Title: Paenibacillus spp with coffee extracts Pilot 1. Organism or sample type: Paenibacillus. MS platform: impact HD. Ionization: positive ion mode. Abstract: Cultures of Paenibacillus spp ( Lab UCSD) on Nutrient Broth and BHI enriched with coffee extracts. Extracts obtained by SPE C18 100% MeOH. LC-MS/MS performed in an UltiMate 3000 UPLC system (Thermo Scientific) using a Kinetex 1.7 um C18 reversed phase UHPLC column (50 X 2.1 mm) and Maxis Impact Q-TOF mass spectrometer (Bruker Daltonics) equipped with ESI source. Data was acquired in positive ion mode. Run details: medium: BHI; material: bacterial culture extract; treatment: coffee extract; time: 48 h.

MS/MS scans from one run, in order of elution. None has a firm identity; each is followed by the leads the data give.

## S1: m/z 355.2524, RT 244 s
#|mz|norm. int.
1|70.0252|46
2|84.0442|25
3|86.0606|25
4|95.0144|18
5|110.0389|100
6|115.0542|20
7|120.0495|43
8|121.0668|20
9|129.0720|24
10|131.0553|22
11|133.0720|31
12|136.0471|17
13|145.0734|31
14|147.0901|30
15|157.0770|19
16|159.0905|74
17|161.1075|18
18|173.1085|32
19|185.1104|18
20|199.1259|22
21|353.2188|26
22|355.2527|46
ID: Small ions: 115.0542 C9H7+, 86.0606 C4H8NO+, 84.0442 C4H6NO+. Possible markers: 84.0442 (glutamate or glutamine fragment).

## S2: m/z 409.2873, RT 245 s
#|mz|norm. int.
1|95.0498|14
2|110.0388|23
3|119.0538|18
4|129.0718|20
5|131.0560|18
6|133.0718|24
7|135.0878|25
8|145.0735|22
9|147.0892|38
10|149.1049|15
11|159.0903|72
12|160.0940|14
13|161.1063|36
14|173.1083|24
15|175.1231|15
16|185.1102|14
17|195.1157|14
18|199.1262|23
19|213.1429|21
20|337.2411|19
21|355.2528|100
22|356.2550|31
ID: Small ions: 95.0498 C6H7O+.

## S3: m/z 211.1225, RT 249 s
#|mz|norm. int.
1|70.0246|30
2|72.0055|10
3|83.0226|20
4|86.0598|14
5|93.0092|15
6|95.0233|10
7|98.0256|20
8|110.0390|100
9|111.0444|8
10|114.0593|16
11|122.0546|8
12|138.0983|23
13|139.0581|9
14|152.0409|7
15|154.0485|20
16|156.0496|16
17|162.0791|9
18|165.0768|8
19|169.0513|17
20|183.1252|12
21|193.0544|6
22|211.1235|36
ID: No confident match or formula.

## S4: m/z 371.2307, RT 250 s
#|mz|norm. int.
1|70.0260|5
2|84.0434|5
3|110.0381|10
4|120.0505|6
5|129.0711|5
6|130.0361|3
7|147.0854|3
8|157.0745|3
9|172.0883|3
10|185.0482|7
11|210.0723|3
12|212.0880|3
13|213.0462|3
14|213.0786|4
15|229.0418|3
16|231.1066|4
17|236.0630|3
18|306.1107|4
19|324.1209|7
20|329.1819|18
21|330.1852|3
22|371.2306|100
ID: Mass differences fit C3H6 to 329.1819.

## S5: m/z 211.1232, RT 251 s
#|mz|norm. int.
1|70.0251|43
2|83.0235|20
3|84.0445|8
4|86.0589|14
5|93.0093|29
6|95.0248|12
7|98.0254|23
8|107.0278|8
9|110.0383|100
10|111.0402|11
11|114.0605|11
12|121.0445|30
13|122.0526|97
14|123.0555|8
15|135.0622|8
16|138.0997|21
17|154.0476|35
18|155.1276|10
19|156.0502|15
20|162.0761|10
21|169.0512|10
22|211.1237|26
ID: Unassigned.

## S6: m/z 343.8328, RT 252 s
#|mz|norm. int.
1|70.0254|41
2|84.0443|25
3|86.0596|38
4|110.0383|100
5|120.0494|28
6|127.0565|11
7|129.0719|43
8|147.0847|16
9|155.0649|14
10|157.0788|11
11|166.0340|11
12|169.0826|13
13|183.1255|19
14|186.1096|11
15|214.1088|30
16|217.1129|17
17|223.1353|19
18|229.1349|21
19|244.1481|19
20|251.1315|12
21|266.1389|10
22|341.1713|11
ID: Small ions: 86.0596 C4H8NO+, 84.0443 C4H6NO+. Possible markers: 84.0443 (glutamate or glutamine fragment).

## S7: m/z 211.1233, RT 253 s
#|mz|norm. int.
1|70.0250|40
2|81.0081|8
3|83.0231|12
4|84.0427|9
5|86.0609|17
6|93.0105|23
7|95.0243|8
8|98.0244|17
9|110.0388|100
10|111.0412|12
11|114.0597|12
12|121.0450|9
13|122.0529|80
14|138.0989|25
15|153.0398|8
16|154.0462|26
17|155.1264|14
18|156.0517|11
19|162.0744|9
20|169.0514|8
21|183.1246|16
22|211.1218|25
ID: Unknown.

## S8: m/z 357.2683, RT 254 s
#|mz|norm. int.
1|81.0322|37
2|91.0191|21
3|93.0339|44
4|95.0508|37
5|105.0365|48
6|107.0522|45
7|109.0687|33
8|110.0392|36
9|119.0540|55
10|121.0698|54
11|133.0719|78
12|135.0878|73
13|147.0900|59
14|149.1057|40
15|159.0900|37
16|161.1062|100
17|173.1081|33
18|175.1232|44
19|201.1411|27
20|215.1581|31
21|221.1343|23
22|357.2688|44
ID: Small ions: 93.0339 C6H5O+.

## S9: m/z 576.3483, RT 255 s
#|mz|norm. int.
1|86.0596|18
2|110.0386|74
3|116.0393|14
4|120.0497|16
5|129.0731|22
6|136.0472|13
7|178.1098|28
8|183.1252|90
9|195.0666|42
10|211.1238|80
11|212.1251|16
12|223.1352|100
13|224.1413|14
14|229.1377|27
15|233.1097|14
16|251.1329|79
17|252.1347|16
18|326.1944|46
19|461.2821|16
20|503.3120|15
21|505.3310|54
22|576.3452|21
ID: Small ions: 86.0596 C4H8NO+. Candidate ion formulas, none certain: C31H50N3O5S+ (score 0.12, explains 90%).

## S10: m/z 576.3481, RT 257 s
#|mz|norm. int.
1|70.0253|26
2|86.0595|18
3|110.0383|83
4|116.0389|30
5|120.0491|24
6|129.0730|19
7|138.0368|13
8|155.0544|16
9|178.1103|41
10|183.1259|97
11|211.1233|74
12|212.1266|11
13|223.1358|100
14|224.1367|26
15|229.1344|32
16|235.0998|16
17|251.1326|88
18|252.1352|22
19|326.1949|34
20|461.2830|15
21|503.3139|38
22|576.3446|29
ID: Small ions: 86.0595 C4H8NO+. Candidate ion formulas, none certain: C31H50N3O5S+ (score 0.15, explains 82%).

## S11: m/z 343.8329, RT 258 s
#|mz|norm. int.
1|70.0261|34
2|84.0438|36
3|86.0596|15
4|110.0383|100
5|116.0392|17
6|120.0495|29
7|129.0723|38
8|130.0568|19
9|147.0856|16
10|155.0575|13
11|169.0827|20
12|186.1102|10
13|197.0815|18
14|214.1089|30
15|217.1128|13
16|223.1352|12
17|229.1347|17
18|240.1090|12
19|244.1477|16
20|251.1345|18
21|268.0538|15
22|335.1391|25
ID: Small ions: 86.0596 C4H8NO+, 84.0438 C4H6NO+. Possible markers: 84.0438 (glutamate or glutamine fragment).

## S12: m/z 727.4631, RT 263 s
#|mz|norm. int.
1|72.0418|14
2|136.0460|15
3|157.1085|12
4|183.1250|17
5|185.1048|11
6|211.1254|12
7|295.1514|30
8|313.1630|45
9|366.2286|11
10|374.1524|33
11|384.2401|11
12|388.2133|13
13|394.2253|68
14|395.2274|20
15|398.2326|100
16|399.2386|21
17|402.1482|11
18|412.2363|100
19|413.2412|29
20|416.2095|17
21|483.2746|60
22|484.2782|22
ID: No confident match or formula.

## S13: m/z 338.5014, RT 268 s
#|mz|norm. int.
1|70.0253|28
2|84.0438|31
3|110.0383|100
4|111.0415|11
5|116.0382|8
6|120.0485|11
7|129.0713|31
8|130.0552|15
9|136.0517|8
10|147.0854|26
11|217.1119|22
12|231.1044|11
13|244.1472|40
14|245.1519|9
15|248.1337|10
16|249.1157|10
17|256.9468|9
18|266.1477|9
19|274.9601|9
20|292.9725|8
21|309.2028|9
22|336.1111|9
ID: Small ions: 84.0438 C4H6NO+. Possible markers: 84.0438 (glutamate or glutamine fragment).

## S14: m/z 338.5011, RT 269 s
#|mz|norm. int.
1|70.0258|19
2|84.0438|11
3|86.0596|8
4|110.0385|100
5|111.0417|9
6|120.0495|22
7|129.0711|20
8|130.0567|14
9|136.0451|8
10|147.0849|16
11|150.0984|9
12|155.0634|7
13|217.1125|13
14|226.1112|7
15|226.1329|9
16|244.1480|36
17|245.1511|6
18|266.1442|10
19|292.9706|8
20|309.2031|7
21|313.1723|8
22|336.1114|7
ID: Small ions: 86.0596 C4H8NO+, 84.0438 C4H6NO+.

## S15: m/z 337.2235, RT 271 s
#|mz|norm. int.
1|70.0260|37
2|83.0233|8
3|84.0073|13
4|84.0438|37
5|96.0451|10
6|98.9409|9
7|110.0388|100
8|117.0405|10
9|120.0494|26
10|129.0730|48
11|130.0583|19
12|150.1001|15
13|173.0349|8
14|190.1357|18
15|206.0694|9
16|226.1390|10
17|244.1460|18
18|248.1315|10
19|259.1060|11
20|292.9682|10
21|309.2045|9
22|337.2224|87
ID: Small ions: 96.0451 C5H6NO+, 84.0438 C4H6NO+, 84.0073 C3H2NO2+, 83.0233 C3H3N2O+. Possible markers: 84.0438 (glutamate or glutamine fragment).

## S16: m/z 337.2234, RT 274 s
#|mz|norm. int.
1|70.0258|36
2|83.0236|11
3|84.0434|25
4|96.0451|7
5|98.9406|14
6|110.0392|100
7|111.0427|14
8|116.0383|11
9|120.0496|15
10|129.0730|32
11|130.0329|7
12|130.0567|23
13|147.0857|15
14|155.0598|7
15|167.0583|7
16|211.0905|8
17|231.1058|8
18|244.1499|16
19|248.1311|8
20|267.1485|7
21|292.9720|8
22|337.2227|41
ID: Small ions: 96.0451 C5H6NO+, 83.0236 C3H3N2O+.

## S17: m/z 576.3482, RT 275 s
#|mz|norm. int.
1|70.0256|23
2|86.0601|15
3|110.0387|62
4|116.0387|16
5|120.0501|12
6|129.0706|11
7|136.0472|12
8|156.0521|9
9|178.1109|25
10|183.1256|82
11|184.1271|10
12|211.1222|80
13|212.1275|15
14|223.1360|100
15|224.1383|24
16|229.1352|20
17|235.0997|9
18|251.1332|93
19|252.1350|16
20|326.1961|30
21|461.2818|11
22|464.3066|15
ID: Small ions: 86.0601 C4H8NO+.

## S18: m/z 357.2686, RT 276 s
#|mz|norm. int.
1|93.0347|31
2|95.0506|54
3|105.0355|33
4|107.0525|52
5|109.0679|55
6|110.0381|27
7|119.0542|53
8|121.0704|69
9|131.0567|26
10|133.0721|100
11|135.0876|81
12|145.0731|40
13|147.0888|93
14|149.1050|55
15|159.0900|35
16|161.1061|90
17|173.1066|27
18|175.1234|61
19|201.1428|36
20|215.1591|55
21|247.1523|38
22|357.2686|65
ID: No annotation.

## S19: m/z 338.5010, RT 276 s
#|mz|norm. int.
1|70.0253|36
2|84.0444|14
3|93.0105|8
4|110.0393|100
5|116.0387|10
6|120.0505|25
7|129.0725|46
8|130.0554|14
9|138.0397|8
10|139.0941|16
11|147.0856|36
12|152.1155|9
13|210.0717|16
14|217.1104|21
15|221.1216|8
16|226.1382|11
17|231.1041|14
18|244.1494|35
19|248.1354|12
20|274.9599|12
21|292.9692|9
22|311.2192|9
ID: Small ions: 84.0444 C4H6NO+.

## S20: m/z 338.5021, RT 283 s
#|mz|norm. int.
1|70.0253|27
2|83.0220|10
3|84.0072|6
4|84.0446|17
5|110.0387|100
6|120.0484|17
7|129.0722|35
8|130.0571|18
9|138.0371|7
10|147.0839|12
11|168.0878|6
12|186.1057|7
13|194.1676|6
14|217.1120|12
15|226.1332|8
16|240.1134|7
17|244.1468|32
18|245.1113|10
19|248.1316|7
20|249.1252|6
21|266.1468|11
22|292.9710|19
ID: Small ions: 84.0446 C4H6NO+, 84.0072 C3H2NO2+. Possible markers: 84.0446 (glutamate or glutamine fragment).

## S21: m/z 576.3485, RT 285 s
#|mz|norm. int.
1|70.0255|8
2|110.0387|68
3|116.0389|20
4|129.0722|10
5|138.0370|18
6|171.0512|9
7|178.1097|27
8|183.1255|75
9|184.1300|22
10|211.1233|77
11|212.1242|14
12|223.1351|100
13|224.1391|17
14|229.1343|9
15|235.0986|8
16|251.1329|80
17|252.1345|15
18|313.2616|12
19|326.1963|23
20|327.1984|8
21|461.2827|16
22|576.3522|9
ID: Candidate ion formulas, none certain: C31H50N3O5S+ (score 0.16, explains 82%).

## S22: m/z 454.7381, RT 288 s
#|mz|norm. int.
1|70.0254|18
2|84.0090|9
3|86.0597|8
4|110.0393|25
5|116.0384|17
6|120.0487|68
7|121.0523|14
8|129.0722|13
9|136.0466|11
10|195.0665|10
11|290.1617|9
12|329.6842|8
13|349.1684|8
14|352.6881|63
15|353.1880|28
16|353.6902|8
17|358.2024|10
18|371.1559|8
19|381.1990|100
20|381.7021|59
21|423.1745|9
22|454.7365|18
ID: Small ions: 86.0597 C4H8NO+.
